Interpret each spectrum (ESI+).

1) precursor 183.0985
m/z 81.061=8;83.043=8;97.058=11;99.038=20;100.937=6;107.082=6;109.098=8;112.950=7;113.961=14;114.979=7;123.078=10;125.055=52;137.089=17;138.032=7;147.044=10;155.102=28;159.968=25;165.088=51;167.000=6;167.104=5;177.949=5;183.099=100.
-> Mass differences fit H2O to 165.088, CO to 155.102, C2H2O3 to 109.098. Tentative formulas, best first: C8H16NaO3+ 0.19. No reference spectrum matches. It comes off at 2.1 min.

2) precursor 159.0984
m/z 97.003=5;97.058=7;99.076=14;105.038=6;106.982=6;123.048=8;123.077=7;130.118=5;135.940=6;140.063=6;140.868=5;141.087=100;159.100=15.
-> Best ion formula, uncertain: C6H16NaO3+. Another ion of the same compound would help confirm this. It comes off at 1.8 min.
Peak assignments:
  141.087 = C6H14NaO2+ (loss of H2O)
  159.100 = C6H16NaO3+ precursor

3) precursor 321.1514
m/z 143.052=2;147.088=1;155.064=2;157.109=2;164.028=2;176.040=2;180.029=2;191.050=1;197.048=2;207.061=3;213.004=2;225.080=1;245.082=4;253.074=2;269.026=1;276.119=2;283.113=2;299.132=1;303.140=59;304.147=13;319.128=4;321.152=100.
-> Mass differences fit H2O to 303.140. No formula scored well. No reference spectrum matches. It comes off at 2.1 min.

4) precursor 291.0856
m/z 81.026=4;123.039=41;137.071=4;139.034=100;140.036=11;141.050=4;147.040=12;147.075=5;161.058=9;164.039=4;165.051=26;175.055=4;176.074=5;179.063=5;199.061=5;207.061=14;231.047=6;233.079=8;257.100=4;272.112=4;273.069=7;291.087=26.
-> Ion formula C15H15O6+; adduct and structure open. A better scan would help confirm this. Some main peaks are unassigned, so the spectrum may be mixed. It comes off at 2.0 min.

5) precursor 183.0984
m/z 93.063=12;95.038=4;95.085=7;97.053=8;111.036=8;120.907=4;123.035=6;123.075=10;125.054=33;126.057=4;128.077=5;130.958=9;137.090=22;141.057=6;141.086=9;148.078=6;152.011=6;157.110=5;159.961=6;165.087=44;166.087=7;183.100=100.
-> Best ion formula, uncertain: C8H16NaO3+. Another ion of the same compound would help confirm this. It comes off at 2.1 min.

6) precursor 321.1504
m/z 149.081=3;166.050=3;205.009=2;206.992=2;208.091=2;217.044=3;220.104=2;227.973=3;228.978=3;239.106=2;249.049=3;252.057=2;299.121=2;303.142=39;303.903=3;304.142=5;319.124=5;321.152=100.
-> No formula scored well. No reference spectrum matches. It comes off at 2.1 min.

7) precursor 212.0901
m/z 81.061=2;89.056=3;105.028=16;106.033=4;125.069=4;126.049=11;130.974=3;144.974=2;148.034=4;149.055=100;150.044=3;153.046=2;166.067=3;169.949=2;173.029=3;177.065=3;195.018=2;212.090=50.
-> C10H14NO4+; most likely C10H10O4 as [M+NH4]+. No structure assigned. Some main peaks are unassigned, so the spectrum may be mixed. It comes off at 0.5 min.

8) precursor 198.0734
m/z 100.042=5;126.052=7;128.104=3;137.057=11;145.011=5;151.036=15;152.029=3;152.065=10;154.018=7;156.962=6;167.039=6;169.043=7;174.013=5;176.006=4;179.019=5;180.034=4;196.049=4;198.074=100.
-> Best ion formula, uncertain: C7H13NNaO4+. A better scan would help confirm this. It comes off at 0.5 min.

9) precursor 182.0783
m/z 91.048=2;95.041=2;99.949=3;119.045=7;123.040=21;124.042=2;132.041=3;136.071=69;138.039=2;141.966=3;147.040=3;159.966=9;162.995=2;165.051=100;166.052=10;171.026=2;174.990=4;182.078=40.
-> Best ion formula, uncertain: C7H13NNaO3+. A better scan would help confirm this. It comes off at 0.4 min.
Peak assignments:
  119.045 = C6H8NaO+ (loss of CH5NO2)
  123.040 = C5H8NaO2+ (loss of C2H5NO)
  136.071 = C6H11NNaO+ (loss of CH2O2)
  165.051 = C7H10NaO3+ (loss of NH3)
  182.078 = C7H13NNaO3+ precursor

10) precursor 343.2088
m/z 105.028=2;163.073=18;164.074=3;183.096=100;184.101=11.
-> Ion formula C16H32NaO6+; adduct and structure open. A better scan would help confirm this. Some main peaks are unassigned, so the spectrum may be mixed. It comes off at 1.5 min.

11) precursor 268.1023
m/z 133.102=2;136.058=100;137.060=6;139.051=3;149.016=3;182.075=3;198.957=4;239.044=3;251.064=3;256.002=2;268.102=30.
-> C10H14N5O4+; most likely C10H13N5O4 as [M+H]+. No structure assigned. A better scan would help confirm this. It comes off at 0.4 min.
Candidates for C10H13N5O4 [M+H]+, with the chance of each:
  Adenosine, Nc1ncnc2c1ncn2C1OC(CO)C(O)C1O, p=0.16
  2-(6-aminopurin-9-yl)-5-methoxyoxolane-3,4-diol, COC1OC(n2cnc3c(N)ncnc32)C(O)C1O, p=0.06
  2-(hydroxymethyl)-5-(2-imino-1H-purin-9-yl)oxolane-3,4-diol, N=c1nc2c(c[nH]1)ncn2C1OC(CO)C(O)C1O, p=0.03
  something else, p=0.75

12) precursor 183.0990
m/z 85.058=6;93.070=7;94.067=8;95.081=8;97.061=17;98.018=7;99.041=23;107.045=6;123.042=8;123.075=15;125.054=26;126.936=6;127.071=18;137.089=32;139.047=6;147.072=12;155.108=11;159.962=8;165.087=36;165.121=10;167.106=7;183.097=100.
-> Best ion formula, uncertain: C8H16NaO3+. Another ion of the same compound would help confirm this. It comes off at 2.1 min.

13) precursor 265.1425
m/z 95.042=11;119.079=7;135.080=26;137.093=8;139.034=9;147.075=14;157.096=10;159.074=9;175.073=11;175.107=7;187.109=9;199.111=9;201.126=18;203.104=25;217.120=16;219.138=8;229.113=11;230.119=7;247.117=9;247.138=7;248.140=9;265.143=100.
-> Ion formula C15H21O4+; adduct and structure open. It comes off at 2.1 min.

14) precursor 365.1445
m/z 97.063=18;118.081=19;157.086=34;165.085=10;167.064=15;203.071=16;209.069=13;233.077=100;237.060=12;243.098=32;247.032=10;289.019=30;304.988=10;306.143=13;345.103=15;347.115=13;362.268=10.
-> Tentative formulas, best first: C16H21N4O6+ 0.12. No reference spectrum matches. It comes off at 0.9 min.

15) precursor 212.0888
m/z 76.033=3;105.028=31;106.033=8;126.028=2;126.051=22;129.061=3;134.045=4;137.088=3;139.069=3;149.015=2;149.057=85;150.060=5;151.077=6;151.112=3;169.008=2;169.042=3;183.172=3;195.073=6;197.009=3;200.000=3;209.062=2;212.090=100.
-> C10H14NO4+; most likely C10H10O4 as [M+NH4]+. No structure assigned. Some main peaks are unassigned, so the spectrum may be mixed. It comes off at 0.5 min.

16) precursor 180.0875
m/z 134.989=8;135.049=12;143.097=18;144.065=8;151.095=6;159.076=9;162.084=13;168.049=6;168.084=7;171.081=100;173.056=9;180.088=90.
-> Best ion formula, uncertain: C6H14NO5+. May be an in-source fragment. Some main peaks are unassigned, so the spectrum may be mixed. It comes off at 1.5 min.

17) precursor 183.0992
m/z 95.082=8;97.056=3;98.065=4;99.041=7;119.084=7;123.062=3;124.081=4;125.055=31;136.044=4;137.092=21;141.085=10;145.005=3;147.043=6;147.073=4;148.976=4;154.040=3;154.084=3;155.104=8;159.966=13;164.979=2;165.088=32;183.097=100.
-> Mass differences fit H2O to 165.088, CO to 155.104, CH2O2 + H2O to 119.084. No formula scored well. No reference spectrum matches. It comes off at 2.1 min.

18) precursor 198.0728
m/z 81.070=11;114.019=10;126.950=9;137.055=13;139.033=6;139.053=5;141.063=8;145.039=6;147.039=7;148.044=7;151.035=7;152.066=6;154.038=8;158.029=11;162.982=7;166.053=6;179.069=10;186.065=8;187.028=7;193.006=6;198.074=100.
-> Best ion formula, uncertain: C7H13NNaO4+. A better scan would help confirm this. It comes off at 0.5 min.

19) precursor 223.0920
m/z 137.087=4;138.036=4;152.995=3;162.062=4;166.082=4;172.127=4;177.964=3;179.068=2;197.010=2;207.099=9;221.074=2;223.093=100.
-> Best ion formula, uncertain: C10H16NaO4+. A better scan would help confirm this. It comes off at 2.1 min.

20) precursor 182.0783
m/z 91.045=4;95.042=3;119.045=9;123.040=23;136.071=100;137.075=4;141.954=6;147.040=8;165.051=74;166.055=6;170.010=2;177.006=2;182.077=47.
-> Best ion formula, uncertain: C7H13NNaO3+. A better scan would help confirm this. It comes off at 0.4 min.
Peak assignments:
  119.045 = C6H8NaO+ (loss of CH5NO2)
  123.040 = C5H8NaO2+ (loss of C2H5NO)
  136.071 = C6H11NNaO+ (loss of CH2O2)
  165.051 = C7H10NaO3+ (loss of NH3)
  182.077 = C7H13NNaO3+ precursor

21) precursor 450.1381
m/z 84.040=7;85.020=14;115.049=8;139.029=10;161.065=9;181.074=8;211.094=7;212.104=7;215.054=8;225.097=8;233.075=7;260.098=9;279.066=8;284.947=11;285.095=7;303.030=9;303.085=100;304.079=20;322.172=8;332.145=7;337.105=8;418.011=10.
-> Mass differences fit C6H10O4 to 304.079. No formula scored well. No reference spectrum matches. It comes off at 2.0 min.

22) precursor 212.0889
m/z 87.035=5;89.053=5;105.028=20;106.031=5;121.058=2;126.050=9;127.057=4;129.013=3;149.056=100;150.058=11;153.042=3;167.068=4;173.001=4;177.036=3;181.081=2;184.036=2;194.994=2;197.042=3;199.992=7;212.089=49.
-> C10H14NO4+; most likely C10H10O4 as [M+NH4]+. No structure assigned. Some main peaks are unassigned, so the spectrum may be mixed. It comes off at 0.5 min.

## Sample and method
Species: Homo sapiens
MS platform: maXis
Sample: clinical group: healthy; material: skin
Study: DrugMetabolism
